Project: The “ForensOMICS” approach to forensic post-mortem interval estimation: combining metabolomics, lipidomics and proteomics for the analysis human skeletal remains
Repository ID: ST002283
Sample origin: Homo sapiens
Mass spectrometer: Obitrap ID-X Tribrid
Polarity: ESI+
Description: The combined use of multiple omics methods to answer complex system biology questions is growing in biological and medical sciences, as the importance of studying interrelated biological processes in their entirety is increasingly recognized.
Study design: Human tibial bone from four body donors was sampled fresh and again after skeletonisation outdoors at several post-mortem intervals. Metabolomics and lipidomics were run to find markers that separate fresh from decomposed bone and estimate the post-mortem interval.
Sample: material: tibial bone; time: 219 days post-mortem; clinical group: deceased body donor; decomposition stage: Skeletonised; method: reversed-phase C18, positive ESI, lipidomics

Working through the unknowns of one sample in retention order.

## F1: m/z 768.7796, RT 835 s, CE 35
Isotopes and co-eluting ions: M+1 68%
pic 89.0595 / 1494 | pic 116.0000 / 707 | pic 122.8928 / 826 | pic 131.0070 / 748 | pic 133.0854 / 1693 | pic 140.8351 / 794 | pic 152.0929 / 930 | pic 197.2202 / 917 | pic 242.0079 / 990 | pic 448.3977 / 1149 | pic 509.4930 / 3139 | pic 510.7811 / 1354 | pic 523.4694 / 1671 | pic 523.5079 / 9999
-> Tentative composition C49H102NO4+. Some main peaks are unassigned, so the spectrum may be mixed.

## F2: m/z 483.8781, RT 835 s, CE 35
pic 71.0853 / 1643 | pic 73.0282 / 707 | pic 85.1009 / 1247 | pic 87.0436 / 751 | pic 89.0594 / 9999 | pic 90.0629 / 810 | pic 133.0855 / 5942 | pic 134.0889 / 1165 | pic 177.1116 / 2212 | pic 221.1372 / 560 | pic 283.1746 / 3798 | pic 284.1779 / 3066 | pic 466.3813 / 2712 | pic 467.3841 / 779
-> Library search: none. No formula scored well. Fragments with one fitting formula: 89.0594 C4H9O2+, 87.0436 C4H7O2+, 85.1009 C6H13+, 73.0282 C3H5O2+, 71.0853 C5H11+. The spectrum may be mixed.

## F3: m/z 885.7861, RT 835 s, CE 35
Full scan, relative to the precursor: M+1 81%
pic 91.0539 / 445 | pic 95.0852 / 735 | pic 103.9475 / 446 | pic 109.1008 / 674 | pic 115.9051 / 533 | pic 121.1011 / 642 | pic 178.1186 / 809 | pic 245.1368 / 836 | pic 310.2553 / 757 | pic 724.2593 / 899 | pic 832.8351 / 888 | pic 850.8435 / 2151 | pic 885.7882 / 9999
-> Ion formula C55H106NaO6+; adduct and structure open. This scan alone may not settle the call.

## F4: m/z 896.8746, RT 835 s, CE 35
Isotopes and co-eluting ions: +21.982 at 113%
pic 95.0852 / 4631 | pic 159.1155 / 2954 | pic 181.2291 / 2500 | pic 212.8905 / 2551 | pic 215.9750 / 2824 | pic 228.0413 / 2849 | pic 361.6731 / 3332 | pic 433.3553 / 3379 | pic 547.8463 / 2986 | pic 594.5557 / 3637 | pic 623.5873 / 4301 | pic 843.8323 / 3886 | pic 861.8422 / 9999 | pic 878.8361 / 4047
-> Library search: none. No formula scored well. Fragments with one fitting formula: 95.0852 C7H11+.

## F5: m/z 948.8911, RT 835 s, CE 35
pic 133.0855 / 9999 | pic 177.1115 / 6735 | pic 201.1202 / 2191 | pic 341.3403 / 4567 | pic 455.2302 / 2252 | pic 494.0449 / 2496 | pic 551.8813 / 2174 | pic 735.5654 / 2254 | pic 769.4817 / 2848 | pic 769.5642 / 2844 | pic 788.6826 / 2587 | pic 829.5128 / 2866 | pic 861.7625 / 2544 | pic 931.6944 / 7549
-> Tentative composition C60H118NO6+. This scan alone may not settle the call. The spectrum may be mixed.

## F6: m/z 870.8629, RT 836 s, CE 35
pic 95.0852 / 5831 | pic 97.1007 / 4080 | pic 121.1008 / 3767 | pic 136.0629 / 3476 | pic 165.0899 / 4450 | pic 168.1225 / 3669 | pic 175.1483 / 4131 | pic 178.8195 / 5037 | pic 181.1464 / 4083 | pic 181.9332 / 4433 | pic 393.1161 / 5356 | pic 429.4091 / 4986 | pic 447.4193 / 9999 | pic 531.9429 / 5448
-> Ion formula C58H112NO3+; adduct and structure open. This scan alone may not settle the call.
Fragment ions: 447.4193 = C30H55O2+ | 429.4091 = C30H53O+ | 175.1483 = C13H19+ | 165.0899 = C10H13O2+ | 121.1008 = C9H13+ | 97.1007 = C7H13+ | 95.0852 = C7H11+

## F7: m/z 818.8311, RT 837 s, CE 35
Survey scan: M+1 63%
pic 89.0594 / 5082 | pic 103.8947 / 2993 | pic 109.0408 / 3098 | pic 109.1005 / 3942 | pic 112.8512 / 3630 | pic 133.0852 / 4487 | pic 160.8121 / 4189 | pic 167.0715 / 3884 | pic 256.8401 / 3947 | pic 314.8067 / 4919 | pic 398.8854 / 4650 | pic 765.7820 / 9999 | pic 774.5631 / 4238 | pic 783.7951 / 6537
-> A weak lead: Cer 54:0;O3, C54H109NO4, [M+H-H2O]+.
Fragment ions: 783.7951 = C54H103O2+ (H2O + NH3 lost) | 765.7820 = C54H101O+ (2 H2O + NH3 lost) | 109.1005 = C8H13+

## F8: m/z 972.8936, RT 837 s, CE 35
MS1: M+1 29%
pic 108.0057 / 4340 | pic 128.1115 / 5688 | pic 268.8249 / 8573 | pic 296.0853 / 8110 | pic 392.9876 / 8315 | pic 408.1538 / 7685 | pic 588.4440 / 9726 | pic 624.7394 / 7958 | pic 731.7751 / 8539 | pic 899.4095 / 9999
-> Tentative composition C62H118NO6+. Some main peaks are unassigned, so the spectrum may be mixed.

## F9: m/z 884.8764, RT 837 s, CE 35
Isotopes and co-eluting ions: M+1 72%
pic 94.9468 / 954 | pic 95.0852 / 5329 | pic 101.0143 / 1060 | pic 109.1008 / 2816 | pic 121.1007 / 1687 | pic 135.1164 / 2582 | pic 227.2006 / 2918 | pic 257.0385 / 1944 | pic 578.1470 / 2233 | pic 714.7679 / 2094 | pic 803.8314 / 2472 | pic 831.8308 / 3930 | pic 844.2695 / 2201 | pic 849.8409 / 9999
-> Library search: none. No formula scored well. Losses from the precursor: H2O + NH3 to 849.8409. Fragments with one fitting formula: 135.1164 C10H15+, 121.1007 C9H13+, 109.1008 C8H13+, 95.0852 C7H11+.

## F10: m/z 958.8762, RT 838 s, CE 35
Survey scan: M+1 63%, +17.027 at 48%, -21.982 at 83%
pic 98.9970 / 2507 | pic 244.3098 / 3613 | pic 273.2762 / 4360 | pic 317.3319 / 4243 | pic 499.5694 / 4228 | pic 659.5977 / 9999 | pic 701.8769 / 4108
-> Tentative composition C61H116NO6+.

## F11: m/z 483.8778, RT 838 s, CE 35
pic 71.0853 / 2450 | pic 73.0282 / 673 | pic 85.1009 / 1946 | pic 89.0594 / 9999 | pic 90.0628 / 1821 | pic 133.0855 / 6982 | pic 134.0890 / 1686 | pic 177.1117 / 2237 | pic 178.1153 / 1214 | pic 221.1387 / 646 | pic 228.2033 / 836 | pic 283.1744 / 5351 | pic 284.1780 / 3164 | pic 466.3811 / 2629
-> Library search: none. No formula scored well. Fragments with one fitting formula: 89.0594 C4H9O2+, 85.1009 C6H13+, 73.0282 C3H5O2+, 71.0853 C5H11+. The spectrum may be mixed.

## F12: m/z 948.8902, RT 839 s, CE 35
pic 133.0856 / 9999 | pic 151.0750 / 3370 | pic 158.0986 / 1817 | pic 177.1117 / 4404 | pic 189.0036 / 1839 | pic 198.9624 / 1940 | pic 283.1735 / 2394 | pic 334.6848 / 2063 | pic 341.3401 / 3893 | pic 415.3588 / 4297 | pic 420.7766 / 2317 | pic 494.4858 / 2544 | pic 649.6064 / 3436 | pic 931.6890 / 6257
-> Tentative composition C60H118NO6+. This scan alone may not settle the call. The spectrum may be mixed.

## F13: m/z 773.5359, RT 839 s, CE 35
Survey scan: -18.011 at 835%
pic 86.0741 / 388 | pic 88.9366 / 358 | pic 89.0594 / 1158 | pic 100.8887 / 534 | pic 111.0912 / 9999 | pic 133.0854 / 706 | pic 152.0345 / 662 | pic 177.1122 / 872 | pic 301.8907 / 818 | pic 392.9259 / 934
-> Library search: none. No formula scored well. Fragments with one fitting formula: 111.0912 C6H11N2+, 89.0594 C4H9O2+.

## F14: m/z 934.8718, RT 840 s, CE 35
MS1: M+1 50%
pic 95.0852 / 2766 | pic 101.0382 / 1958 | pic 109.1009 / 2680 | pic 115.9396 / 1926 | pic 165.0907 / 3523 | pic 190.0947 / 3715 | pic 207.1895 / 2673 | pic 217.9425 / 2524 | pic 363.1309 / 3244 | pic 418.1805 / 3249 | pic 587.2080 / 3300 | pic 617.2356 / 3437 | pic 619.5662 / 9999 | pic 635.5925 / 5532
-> Tentative composition C59H114NO6+. The selected precursor is its M+2 isotope peak.

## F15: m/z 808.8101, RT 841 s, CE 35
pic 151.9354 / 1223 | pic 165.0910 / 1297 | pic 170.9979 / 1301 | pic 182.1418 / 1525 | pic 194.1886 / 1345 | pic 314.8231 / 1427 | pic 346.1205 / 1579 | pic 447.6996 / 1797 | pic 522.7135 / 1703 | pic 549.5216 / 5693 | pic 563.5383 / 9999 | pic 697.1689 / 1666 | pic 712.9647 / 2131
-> Tentative composition C52H106NO4+. This scan alone may not settle the call. Some main peaks are unassigned, so the spectrum may be mixed.

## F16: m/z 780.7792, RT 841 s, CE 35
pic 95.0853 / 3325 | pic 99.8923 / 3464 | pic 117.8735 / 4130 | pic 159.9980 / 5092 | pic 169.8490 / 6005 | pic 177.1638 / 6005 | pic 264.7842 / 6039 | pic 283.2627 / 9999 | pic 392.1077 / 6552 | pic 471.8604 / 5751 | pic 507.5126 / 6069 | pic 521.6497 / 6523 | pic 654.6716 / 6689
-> Tentative composition C50H102NO4+.

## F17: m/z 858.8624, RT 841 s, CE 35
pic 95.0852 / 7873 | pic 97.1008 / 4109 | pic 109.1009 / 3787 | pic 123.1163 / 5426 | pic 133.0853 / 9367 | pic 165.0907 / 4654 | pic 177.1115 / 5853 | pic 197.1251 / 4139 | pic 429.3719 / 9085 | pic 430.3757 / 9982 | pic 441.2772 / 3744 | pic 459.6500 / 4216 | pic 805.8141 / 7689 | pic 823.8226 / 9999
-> Tentative composition C57H112NO3+. The spectrum may be mixed.
Fragment ions: 823.8226 = C57H107O2+ (H2O + NH3 lost) | 805.8141 = C57H105O+ (2 H2O + NH3 lost) | 429.3719 = C29H49O2+ | 165.0907 = C10H13O2+ | 123.1163 = C9H15+ | 109.1009 = C8H13+ | 97.1008 = C7H13+ | 95.0852 = C7H11+

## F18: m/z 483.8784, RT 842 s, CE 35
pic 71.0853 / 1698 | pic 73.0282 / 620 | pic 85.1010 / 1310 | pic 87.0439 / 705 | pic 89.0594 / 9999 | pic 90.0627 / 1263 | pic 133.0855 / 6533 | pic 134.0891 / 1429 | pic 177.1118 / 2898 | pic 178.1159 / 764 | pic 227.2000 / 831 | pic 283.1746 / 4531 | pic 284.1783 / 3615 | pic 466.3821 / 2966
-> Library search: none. No formula scored well. Fragments with one fitting formula: 89.0594 C4H9O2+, 87.0439 C4H7O2+, 85.1010 C6H13+, 73.0282 C3H5O2+, 71.0853 C5H11+. The spectrum may be mixed.

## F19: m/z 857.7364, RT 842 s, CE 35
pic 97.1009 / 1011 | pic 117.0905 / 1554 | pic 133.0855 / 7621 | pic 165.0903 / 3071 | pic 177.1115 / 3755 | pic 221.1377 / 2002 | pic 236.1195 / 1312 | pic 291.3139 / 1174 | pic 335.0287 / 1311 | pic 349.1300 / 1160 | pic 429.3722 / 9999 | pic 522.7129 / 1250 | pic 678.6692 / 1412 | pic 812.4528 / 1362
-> Tentative composition C58H97O4+. Another ion of the same compound would help confirm this. The spectrum may be mixed.
Fragment ions: 429.3722 = C29H49O2+ | 236.1195 = C17H16O+• | 165.0903 = C10H13O2+ | 117.0905 = C6H13O2+ | 97.1009 = C7H13+

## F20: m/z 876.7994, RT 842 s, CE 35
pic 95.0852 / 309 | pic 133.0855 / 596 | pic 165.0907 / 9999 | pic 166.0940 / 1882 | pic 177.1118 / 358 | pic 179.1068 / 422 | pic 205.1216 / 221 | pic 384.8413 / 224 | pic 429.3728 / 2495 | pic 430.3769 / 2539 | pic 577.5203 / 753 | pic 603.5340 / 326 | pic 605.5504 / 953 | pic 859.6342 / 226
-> C55H106NO6+; most likely C55H102O6 as [M+NH4]+. No structure assigned. Likely class: Glycerolipids. This scan alone may not settle the call. The spectrum may be mixed.
Fragment ions: 605.5504 = C39H73O4+ | 429.3728 = C29H49O2+ | 179.1068 = C11H15O2+ | 165.0907 = C10H13O2+

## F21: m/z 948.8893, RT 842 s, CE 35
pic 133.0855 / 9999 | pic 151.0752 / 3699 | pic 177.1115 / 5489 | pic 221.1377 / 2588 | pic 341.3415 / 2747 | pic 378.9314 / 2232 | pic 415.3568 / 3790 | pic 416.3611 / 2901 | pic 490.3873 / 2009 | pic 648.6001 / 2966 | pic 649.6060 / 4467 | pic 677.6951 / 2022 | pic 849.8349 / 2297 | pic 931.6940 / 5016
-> Tentative composition C60H118NO6+. This scan alone may not settle the call. The spectrum may be mixed.

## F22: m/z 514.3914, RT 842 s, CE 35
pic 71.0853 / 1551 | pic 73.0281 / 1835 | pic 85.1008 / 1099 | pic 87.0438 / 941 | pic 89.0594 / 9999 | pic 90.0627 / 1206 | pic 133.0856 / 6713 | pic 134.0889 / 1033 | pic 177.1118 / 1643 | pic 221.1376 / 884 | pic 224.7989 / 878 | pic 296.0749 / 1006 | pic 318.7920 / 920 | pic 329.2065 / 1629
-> Tentative composition C25H56NO9+. This scan alone may not settle the call. The spectrum may be mixed.
Ranked candidates for C25H52O9 [M+NH4]+: 29% CCCCCCCCCOCCOCCOCCOCCOCCOCCOCCOCCO | 71% none of these
Fragment ions: 221.1376 = C10H21O5+ | 177.1118 = C8H17O4+ | 89.0594 = C4H9O2+ | 87.0438 = C4H7O2+ | 85.1008 = C6H13+ | 73.0281 = C3H5O2+ | 71.0853 = C5H11+

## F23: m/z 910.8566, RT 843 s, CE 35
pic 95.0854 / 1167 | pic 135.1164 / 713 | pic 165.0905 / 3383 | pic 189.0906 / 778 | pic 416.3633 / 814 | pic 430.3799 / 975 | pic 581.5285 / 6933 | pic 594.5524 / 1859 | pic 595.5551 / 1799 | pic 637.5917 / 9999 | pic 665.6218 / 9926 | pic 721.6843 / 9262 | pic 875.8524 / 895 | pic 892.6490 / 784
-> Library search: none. No formula scored well. Fragments with one fitting formula: 135.1164 C10H15+, 95.0854 C7H11+.

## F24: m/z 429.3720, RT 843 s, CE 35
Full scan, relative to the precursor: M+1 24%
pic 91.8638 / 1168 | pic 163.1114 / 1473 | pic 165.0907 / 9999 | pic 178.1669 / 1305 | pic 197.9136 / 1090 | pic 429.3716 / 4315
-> Tentative composition C29H49O2+.
Fragment ions: 429.3716 = C29H49O2+ precursor | 165.0907 = C10H13O2+ | 163.1114 = C11H15O+

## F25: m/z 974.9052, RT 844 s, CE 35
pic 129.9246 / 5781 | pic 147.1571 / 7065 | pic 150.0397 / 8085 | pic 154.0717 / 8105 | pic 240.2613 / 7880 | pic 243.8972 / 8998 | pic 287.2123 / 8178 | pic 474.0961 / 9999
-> Tentative composition C62H120NO6+. This scan alone may not settle the call. Some main peaks are unassigned, so the spectrum may be mixed.

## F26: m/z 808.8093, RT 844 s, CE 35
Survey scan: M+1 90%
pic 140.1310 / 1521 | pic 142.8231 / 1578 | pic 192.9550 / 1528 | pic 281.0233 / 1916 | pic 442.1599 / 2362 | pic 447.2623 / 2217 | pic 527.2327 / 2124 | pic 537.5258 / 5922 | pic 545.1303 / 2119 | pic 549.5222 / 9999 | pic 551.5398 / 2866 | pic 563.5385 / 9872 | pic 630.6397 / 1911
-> Tentative composition C52H106NO4+. This scan alone may not settle the call. Some main peaks are unassigned, so the spectrum may be mixed.

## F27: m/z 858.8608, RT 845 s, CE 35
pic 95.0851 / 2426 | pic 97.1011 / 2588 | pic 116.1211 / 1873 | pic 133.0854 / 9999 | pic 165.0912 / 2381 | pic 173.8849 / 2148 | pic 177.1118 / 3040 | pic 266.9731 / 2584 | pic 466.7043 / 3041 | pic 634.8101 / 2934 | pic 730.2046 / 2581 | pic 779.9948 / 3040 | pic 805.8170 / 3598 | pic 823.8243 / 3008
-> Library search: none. No formula scored well. Losses from the precursor: H2O + NH3 to 823.8243. Fragments with one fitting formula: 165.0912 C10H13O2+, 97.1011 C7H13+, 95.0851 C7H11+. The spectrum may be mixed.

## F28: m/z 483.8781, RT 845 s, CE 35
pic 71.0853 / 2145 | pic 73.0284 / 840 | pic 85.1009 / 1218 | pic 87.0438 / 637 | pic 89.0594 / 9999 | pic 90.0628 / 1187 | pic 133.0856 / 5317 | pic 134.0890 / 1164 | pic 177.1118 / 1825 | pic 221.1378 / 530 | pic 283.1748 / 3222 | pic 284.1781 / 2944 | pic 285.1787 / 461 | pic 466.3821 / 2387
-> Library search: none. No formula scored well. Fragments with one fitting formula: 89.0594 C4H9O2+, 87.0438 C4H7O2+, 85.1009 C6H13+, 73.0284 C3H5O2+, 71.0853 C5H11+. The spectrum may be mixed.

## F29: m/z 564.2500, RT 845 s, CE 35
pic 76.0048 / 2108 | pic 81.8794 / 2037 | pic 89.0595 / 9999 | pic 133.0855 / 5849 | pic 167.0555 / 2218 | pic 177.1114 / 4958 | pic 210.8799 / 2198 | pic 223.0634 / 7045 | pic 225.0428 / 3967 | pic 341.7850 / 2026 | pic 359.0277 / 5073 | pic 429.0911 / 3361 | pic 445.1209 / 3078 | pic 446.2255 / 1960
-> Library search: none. No formula scored well. Fragments with one fitting formula: 89.0595 C4H9O2+. The spectrum may be mixed.
